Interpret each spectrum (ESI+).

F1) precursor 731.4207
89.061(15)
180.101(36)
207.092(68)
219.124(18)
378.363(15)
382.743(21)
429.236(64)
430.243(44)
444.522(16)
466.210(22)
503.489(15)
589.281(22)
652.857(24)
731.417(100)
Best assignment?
Small ions: 89.061 C4H9O2+. Commonly read as 89.061 (polyethylene glycol unit), though other structures fit. No confident formula. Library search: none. It comes off at 4.9 min.

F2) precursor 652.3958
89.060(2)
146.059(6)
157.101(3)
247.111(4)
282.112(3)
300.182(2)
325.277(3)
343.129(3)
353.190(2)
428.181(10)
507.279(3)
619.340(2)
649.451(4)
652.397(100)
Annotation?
Small ions: 157.101 C12H13+, 89.060 C4H9O2+. Commonly read as 89.060 (polyethylene glycol unit), though other structures fit. No confident formula. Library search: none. It comes off at 5.0 min.

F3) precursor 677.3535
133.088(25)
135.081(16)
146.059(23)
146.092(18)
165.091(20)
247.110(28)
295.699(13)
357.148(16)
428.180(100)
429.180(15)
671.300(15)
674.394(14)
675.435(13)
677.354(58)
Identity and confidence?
Small ions: 146.092 C5H12N3O2+, 135.081 C9H11O+. No confident formula. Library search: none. It comes off at 5.1 min.

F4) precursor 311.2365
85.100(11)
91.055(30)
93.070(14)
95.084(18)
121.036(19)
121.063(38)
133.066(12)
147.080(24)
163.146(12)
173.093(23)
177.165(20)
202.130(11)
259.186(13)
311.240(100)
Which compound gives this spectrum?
Small ions: 93.070 C7H9+. No confident formula. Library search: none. It comes off at 5.3 min.

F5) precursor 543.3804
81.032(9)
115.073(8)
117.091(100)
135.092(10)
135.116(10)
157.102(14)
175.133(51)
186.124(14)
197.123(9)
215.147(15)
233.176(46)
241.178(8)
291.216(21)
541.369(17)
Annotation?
Small ions: 157.102 C12H13+, 135.116 C10H15+, 135.092 C8H11N2+, 117.091 C6H13O2+. No confident formula. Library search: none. It comes off at 7.0 min.

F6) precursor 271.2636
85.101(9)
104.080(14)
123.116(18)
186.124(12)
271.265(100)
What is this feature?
Best ion formula, uncertain: C17H35O2+. It comes off at 8.5 min.

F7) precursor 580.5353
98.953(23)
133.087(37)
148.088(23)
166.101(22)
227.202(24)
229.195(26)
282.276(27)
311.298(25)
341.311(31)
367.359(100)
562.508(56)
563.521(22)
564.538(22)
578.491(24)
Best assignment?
Small ions: 133.087 C6H13O3+. Commonly read as 133.087 (polyethylene glycol unit), though other structures fit. No confident formula. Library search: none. It comes off at 9.2 min.

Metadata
Species: Homo sapiens
Instrument: maXis impact HD
Preparation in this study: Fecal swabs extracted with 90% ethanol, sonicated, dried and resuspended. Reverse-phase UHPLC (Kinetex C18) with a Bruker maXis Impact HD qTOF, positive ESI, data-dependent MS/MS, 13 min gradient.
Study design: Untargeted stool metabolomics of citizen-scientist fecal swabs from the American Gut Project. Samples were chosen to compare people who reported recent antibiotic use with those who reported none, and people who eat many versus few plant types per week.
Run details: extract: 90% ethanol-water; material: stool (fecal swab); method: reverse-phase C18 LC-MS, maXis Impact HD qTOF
Title: American Gut Phase 1 - Metabolomics
Keywords: human, stool, fecal, metabolome
Accession: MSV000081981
